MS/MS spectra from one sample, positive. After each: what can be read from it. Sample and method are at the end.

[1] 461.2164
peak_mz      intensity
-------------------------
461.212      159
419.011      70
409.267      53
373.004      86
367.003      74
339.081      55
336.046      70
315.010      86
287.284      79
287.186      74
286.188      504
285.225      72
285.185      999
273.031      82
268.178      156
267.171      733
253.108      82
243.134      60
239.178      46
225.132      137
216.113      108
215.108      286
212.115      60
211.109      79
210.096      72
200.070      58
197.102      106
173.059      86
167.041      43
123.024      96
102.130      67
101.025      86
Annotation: Best ion formula, uncertain: C25H33O8+. (p = 0.66). Retention 218 s.
Peaks:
  173.059 C11H9O2+
  197.102 C7H17O6+
  211.109 C15H15O+
  215.108 C14H15O2+
  225.132 C9H21O6+
  239.178 C18H23+
  253.108 C13H17O5+
  267.171 C19H23O+
  285.185 C19H25O2+
  287.186 C15H27O5+
  461.212 C25H33O8+ (precursor)

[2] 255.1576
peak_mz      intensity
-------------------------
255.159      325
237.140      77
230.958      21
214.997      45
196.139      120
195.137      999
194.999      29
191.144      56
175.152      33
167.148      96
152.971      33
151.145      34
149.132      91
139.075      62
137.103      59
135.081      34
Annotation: Composition C12H24NaO4+; not identified further. This scan alone may not settle the call. (p = 0.91). Retention 220 s.
Peaks:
  139.075 C8H11O2+
  149.132 C11H17+
  195.137 C12H19O2+

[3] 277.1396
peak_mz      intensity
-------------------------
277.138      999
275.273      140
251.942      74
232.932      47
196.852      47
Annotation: Composition C14H22NaO4+; not identified further. This ion alone may not settle the call. Retention 220 s.

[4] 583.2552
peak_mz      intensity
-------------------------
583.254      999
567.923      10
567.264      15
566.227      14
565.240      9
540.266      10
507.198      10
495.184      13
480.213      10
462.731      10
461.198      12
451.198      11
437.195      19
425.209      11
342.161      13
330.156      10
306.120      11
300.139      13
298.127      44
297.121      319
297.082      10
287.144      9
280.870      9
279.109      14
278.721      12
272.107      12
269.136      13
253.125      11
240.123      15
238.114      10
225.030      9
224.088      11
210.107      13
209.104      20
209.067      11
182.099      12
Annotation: C33H35N4O6+; most likely C33H34N4O6 as [M+H]+. No structure assigned. (p = 0.75). Retention 223 s.
Peaks:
  209.104 C9H13N4O2+
  210.107 C6H16N3O5+
  240.123 C12H18NO4+
  300.139 C21H18NO+
  437.195 C27H25N4O2+
  566.227 C33H32N3O6+
  583.254 C33H35N4O6+ (precursor)

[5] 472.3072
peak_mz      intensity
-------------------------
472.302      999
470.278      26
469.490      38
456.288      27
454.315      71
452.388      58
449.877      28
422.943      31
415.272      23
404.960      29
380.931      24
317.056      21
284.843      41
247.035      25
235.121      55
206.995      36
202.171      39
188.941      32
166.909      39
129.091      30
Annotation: Best ion formula, uncertain: C26H43NNaO5+. This ion alone may not settle the call. Retention 224 s.

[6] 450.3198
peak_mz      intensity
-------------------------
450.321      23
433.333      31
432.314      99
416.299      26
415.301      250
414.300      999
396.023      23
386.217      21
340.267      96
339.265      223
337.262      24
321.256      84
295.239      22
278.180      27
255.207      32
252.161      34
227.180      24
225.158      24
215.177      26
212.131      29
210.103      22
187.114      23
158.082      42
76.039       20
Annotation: [M+H]+ of C26H43NO5; best candidate, uncertain: glycodeoxycholic acid, CC(CCC(=O)NCC(=O)O)C1CCC2C3CCC4CC(O)CCC4(C)C3CC(O)C12C. Likely class: Steroids and steroid derivatives. This scan alone may not settle the call. (p = 0.54). Retention 228 s.
Peaks:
  321.256 C24H33+
  339.265 C24H35O+
  414.300 C26H40NO3+
  450.321 C26H44NO5+ (precursor)
Ranked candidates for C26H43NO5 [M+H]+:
  glycodeoxycholic acid, CC(CCC(=O)NCC(=O)O)C1CCC2C3CCC4CC(O)CCC4(C)C3CC(O)C12C, p=54%
  Glycohyodeoxycholic acid, CC(CCC(=O)NCC(=O)O)C1CCC2C3CC(O)C4CC(O)CCC4(C)C3CCC12C, p=8%
  not listed, p=38%

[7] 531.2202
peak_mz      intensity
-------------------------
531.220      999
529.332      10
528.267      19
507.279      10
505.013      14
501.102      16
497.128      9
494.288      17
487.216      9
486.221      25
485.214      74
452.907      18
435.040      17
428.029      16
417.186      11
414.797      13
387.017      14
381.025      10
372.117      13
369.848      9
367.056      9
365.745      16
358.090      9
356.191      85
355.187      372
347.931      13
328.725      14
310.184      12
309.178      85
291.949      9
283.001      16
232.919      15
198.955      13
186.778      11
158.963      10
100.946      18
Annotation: Best ion formula, uncertain: C26H36NaO10+. This scan alone may not settle the call. (p = 0.78). Retention 229 s.
Peaks:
  355.187 C20H28NaO4+
  485.214 C25H34NaO8+
  531.220 C26H36NaO10+ (precursor)

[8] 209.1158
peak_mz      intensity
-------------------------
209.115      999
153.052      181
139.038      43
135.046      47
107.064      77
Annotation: Composition C12H17O3+; not identified further. This scan alone may not settle the call. Retention 231 s.

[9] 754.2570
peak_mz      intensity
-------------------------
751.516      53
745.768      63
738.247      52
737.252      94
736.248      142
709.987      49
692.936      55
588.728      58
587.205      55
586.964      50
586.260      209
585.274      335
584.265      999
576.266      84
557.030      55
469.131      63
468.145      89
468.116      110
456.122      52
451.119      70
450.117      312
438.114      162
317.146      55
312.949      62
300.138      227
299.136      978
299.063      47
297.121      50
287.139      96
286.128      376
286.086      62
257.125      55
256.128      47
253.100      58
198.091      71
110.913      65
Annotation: Tentative formulas, best first: C34H44NO18+, score 0.48. Losses from the precursor: H2O to 736.248. Retention 236 s.

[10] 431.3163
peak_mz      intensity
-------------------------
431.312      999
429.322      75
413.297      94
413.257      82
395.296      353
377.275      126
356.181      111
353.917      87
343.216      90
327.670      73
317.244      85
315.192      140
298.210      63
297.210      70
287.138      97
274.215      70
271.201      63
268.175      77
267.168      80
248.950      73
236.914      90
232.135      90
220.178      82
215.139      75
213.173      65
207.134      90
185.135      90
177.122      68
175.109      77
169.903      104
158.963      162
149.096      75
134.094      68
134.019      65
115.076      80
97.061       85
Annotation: Best ion formula, uncertain: C27H43O4+. Retention 265 s.

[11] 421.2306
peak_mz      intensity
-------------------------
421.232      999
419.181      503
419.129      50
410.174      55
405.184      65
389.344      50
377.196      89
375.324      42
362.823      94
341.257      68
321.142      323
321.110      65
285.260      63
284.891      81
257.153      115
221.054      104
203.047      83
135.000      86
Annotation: Best ion formula, uncertain: C18H39NaO7P+. Retention 277 s.

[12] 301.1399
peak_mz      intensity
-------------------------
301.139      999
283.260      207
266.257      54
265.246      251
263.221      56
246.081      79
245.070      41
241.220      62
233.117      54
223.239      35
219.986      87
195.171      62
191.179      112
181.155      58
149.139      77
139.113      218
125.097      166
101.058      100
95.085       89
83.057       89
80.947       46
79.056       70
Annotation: Best ion formula, uncertain: C16H22NaO4+. This scan alone may not settle the call. Retention 283 s.

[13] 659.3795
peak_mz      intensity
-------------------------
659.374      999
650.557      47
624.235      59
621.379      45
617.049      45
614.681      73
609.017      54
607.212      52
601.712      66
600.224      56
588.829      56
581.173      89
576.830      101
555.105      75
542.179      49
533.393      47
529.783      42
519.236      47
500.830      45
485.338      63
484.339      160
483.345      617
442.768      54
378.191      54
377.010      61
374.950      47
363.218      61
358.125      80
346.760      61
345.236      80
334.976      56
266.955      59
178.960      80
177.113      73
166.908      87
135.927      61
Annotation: Best ion formula, uncertain: C35H56NaO10+. This scan alone may not settle the call. (p = 0.77). Retention 285 s.
Peaks:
  345.236 C20H34NaO3+
  363.218 C21H31O5+
  659.374 C35H56NaO10+ (precursor)

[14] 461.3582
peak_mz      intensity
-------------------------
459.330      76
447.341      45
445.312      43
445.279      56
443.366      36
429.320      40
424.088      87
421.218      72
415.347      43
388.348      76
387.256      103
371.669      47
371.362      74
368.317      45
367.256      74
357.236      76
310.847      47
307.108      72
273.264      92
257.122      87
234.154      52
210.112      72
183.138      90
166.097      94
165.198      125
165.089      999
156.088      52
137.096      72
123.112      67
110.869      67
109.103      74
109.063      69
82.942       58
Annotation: Best ion formula, uncertain: C29H49O4+. This scan alone may not settle the call. (p = 0.81). Retention 285 s.
Peaks:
  109.063 C7H9O+
  137.096 C9H13O+
  165.089 C10H13O2+
  183.138 C11H19O2+
  371.362 C27H47+
  447.341 C28H47O4+
Ranked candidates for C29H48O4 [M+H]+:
  13'-carboxy-alpha-tocopherol, Cc1c(C)c2c(c(C)c1O)CCC(C)(CCCC(C)CCCC(C)CCCC(C)C(=O)O)O2, p=25%
  not listed, p=75%

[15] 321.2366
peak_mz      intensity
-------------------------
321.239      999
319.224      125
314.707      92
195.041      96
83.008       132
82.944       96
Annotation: Composition C18H34NaO3+; not identified further. This ion alone may not settle the call. Retention 288 s.

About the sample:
Organism or sample type: Homo sapiens
Instrument: maXis
Title: DrugMetabolism
Repository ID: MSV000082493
